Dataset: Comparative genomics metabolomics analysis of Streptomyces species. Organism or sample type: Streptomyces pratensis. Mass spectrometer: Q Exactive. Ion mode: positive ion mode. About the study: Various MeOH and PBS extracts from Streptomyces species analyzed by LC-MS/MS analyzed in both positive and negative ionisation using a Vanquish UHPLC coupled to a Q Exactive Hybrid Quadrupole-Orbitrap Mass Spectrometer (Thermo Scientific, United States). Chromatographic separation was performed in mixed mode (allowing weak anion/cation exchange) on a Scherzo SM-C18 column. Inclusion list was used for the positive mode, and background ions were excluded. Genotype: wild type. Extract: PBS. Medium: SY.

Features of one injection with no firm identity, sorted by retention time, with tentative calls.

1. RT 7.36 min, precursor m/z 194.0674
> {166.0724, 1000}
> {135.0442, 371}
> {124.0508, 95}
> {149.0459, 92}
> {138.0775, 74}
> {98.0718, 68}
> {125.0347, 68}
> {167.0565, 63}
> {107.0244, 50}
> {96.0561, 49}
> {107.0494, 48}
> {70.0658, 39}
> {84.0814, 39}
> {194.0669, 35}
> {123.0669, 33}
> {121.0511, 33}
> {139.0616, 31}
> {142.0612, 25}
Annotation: Likely formula C7H7N5O2 ([M+H]+, ion C7H8N5O2+).
Ranked candidates for C7H7N5O2 [M+H]+: Cn1c(NC=O)nc2nc[nH]c2c1=O (in silico): 11%; N-(9-methyl-6-oxo-1H-purin-2-yl)formamide, Cn1cnc2c(=O)[nH]c(NC=O)nc21: 6%; CN(C=O)c1nc2nc[nH]c2c(=O)[nH]1 (in silico): 5%; not listed: 78%
Annotated peaks: 96.0561 = C4H6N3+ loss of C3H2N2O2; 98.0718 = C4H8N3+ loss of C3N2O2; 107.0244 = C5H3N2O+ loss of C2H5N3O; 124.0508 = C5H6N3O+ loss of C2H2N2O; 125.0347 = C5H5N2O2+ loss of C2H3N3; 138.0775 = C5H8N5+ loss of C2O2; 149.0459 = C6H5N4O+ loss of CH3NO; 166.0724 = C6H8N5O+ loss of CO; 167.0565 = C6H7N4O2+ loss of HCN; 194.0669 = C7H8N5O2+ (precursor)

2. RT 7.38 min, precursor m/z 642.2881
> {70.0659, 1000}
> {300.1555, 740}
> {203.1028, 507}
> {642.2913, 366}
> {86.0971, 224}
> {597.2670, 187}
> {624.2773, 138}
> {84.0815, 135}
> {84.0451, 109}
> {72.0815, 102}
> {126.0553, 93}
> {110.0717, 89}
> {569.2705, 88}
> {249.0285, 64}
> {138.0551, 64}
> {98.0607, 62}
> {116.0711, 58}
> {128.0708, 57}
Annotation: Losses from the precursor: H2O to 624.2773, CH3NO to 597.2670. By mass alone: 138.0551 C7H8NO2+, 128.0708 C6H10NO2+, 126.0553 C6H8NO2+, 116.0711 C5H10NO2+, 110.0717 C5H8N3+, 98.0607 C5H8NO+, 86.0971 C5H12N+, 84.0815 C5H10N+, 84.0451 C4H6NO+, 72.0815 C4H10N+. Often a marker: 86.0971 (leucine or isoleucine immonium); isomers are possible. Formula: undetermined. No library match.

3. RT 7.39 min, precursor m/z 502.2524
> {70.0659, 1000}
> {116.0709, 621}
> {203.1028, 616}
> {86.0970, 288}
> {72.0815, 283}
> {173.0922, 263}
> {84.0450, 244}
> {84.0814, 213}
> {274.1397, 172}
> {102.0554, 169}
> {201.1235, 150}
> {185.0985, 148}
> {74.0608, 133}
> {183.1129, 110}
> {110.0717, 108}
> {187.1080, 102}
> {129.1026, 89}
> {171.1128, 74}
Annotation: By mass alone: 173.0922 C7H13N2O3+, 171.1128 C8H15N2O2+, 129.1026 C6H13N2O+, 116.0709 C5H10NO2+, 110.0717 C5H8N3+, 102.0554 C4H8NO2+, 86.0970 C5H12N+, 84.0814 C5H10N+, 84.0450 C4H6NO+, 74.0608 C3H8NO+. Often a marker: 86.0970 (leucine or isoleucine immonium), 84.0814 (lysine or pipecolate immonium), 84.0450 (glutamate or glutamine fragment); isomers are possible. Formula: undetermined. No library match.

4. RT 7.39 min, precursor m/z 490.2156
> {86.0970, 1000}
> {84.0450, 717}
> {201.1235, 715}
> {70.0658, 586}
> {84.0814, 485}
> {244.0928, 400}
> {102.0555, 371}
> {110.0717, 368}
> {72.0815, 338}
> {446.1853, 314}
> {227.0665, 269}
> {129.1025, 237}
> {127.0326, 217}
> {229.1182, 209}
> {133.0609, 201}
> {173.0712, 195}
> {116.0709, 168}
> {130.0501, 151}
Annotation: Best ion formula, uncertain: C19H32N5O10+.
Annotated peaks: 70.0658 = C4H8N+; 72.0815 = C4H10N+; 84.0450 = C4H6NO+; 84.0814 = C5H10N+; 86.0970 = C5H12N+; 102.0555 = C4H8NO2+; 110.0717 = C5H8N3+; 116.0709 = C5H10NO2+; 129.1025 = C6H13N2O+; 130.0501 = C5H8NO3+; 133.0609 = C4H9N2O3+; 173.0712 = C10H9N2O+; 201.1235 = C9H17N2O3+; 227.0665 = C9H11N2O5+; 229.1182 = C10H17N2O4+; 244.0928 = C9H14N3O5+

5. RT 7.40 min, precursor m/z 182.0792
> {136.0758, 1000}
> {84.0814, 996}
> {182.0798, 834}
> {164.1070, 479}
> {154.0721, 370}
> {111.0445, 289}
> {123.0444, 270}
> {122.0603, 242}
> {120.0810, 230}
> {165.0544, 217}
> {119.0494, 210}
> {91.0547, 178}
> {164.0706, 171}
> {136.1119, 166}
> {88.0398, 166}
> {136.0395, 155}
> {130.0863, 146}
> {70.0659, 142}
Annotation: Best ion formula, uncertain: C7H13NNaO3+. A better scan would help confirm this.

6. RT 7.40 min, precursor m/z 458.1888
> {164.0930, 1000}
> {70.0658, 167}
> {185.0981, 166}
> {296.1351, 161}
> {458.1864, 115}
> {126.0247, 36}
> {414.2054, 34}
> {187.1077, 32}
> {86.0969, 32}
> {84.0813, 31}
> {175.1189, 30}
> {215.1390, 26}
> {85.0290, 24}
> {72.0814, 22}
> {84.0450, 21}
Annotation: By mass alone: 164.0930 C7H10N5+, 70.0658 C4H8N+. Often a marker: 70.0658 (proline immonium); isomers are possible. Candidate ion formulas, none certain: C19H32N5O4S2+ (score 0.16, explains 96%). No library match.

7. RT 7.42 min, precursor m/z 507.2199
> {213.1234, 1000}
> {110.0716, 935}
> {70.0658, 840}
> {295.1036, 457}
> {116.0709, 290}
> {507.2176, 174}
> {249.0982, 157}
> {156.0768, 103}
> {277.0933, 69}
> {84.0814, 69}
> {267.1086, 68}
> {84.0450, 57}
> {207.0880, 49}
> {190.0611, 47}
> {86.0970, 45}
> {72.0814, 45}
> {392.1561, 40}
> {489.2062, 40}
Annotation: By mass alone: 156.0768 C6H10N3O2+, 116.0709 C5H10NO2+, 110.0716 C5H8N3+, 84.0814 C5H10N+, 84.0450 C4H6NO+, 70.0658 C4H8N+. Often a marker: 110.0716 (histidine immonium), 70.0658 (proline immonium); isomers are possible. Candidate ion formulas, none certain: C22H31N6O8+ (score 0.25, explains 97%). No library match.

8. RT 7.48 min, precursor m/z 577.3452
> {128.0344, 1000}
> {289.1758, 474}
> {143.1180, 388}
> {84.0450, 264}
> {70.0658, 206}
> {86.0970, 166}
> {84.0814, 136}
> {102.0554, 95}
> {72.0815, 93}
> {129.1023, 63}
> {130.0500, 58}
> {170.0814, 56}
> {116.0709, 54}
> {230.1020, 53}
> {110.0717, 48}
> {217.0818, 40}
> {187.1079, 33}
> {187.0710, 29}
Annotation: By mass alone: 170.0814 C8H12NO3+, 143.1180 C7H15N2O+, 130.0500 C5H8NO3+, 129.1023 C6H13N2O+, 128.0344 C5H6NO3+, 116.0709 C5H10NO2+, 102.0554 C4H8NO2+, 86.0970 C5H12N+, 84.0814 C5H10N+, 84.0450 C4H6NO+, 72.0815 C4H10N+, 70.0658 C4H8N+. Often a marker: 86.0970 (leucine or isoleucine immonium), 84.0450 (glutamate or glutamine fragment), 70.0658 (proline immonium); isomers are possible. Formula: undetermined. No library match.

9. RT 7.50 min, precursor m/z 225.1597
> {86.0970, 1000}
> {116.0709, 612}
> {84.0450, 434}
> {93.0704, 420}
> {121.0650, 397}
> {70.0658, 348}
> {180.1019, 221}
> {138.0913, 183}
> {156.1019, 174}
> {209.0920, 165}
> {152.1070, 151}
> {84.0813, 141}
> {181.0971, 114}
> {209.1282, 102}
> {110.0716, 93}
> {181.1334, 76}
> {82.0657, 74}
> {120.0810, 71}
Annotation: Best ion formula, uncertain: C12H21N2O2+.
Annotated peaks: 70.0658 = C4H8N+ loss of C8H13NO2; 82.0657 = C5H8N+ loss of C7H13NO2; 84.0450 = C4H6NO+ loss of C8H15NO; 84.0813 = C5H10N+ loss of C7H11NO2; 86.0970 = C5H12N+ loss of C7H9NO2; 93.0704 = C7H9+ loss of C5H12N2O2; 116.0709 = C5H10NO2+ loss of C7H11N; 120.0810 = C8H10N+ loss of C4H11NO2; 121.0650 = C8H9O+ loss of C4H12N2O; 138.0913 = C8H12NO+ loss of C4H9NO; 152.1070 = C9H14NO+ loss of C3H7NO; 156.1019 = C8H14NO2+ loss of C4H7N; 180.1019 = C10H14NO2+ loss of C2H7N; 181.0971 = C9H13N2O2+ loss of C3H8; 181.1334 = C10H17N2O+ loss of C2H4O; 209.1282 = C11H17N2O2+ loss of CH4

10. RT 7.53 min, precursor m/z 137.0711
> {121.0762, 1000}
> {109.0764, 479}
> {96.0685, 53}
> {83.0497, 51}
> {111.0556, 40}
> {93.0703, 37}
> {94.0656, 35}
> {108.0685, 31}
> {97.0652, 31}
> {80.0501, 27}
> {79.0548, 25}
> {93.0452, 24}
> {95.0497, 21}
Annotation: Ion formula C7H9N2O+; adduct and structure open.

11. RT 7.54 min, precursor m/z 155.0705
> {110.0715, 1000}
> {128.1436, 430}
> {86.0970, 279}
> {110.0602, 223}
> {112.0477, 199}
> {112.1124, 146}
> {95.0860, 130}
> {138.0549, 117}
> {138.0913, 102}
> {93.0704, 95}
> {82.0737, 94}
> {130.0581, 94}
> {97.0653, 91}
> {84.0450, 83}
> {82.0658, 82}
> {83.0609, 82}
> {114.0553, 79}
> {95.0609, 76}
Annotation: By mass alone: 114.0553 C5H8NO2+, 110.0715 C5H8N3+, 110.0602 C6H8NO+, 97.0653 C6H9O+, 95.0860 C7H11+, 95.0609 C5H7N2+, 93.0704 C7H9+, 84.0450 C4H6NO+, 83.0609 C4H7N2+, 82.0658 C5H8N+. Often a marker: 110.0715 (histidine immonium); isomers are possible. Formula: undetermined. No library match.

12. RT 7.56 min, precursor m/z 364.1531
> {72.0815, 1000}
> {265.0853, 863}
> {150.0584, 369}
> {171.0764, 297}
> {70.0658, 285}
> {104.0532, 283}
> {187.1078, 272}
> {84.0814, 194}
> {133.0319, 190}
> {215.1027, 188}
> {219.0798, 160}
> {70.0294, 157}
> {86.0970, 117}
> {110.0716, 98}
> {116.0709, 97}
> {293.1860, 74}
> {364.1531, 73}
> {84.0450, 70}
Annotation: Tentatively Val-Asp-Met, CSCCC(NC(=O)C(CC(=O)O)NC(=O)C(N)C(C)C)C(=O)O or a related isomer (C14H25N3O6S, [M+H]+). Class: Carboxylic acids and derivatives.
Ranked candidates for C14H25N3O6S [M+H]+: Val-Asp-Met, CSCCC(NC(=O)C(CC(=O)O)NC(=O)C(N)C(C)C)C(=O)O: 28%; CSCCC(NC(=O)CC(NC(=O)C(N)C(C)C)C(=O)O)C(=O)O (in silico): 14%; not listed: 58%
Annotated peaks: 70.0294 = C3H4NO+; 70.0658 = C4H8N+; 72.0815 = C4H10N+; 84.0450 = C4H6NO+; 84.0814 = C5H10N+; 86.0970 = C5H12N+; 104.0532 = C4H10NS+; 110.0716 = C5H8N3+; 116.0709 = C5H10NO2+; 133.0319 = C5H9O2S+; 150.0584 = C5H12NO2S+; 171.0764 = C7H11N2O3+ loss of C7H15NO3S; 187.1078 = C8H15N2O3+ loss of C6H11NO3S; 215.1027 = C9H15N2O4+ loss of C5H11NO2S; 219.0798 = C8H15N2O3S+ loss of C6H11NO3; 265.0853 = C9H17N2O5S+ loss of C5H9NO; 364.1531 = C14H26N3O6S+ (precursor)

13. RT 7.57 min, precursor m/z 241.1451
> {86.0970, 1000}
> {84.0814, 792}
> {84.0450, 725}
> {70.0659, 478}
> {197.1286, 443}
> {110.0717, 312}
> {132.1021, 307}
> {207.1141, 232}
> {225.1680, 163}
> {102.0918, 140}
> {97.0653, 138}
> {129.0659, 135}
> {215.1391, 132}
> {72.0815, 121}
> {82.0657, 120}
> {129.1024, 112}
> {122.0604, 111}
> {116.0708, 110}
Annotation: By mass alone: 110.0717 C5H8N3+, 97.0653 C6H9O+, 86.0970 C5H12N+, 82.0657 C5H8N+, 72.0815 C4H10N+. Often a marker: 110.0717 (histidine immonium), 86.0970 (leucine or isoleucine immonium); isomers are possible. Formula: undetermined. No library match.

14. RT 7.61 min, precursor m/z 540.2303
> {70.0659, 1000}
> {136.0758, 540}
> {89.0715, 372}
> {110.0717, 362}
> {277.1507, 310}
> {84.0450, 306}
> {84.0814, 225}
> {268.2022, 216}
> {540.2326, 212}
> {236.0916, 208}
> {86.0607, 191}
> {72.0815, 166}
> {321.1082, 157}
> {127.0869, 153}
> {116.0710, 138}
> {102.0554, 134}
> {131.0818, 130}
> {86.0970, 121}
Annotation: By mass alone: 136.0758 C8H10NO+, 131.0818 C5H11N2O2+, 127.0869 C6H11N2O+, 116.0710 C5H10NO2+, 110.0717 C5H8N3+, 102.0554 C4H8NO2+, 89.0715 C3H9N2O+, 86.0970 C5H12N+, 86.0607 C4H8NO+, 84.0814 C5H10N+, 84.0450 C4H6NO+, 72.0815 C4H10N+. Often a marker: 136.0758 (tyrosine immonium), 110.0717 (histidine immonium), 84.0814 (lysine or pipecolate immonium); isomers are possible. Formula: undetermined. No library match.

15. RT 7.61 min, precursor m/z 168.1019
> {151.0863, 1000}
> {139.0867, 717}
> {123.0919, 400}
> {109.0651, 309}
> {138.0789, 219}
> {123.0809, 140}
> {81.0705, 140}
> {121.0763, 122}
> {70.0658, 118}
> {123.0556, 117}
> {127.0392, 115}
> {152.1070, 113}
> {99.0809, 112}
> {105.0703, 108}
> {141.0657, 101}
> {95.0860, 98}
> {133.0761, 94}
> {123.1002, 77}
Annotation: Likely formula C9H13NO2 ([M+H]+, ion C9H14NO2+). Some main peaks are unassigned, so the spectrum may be mixed.
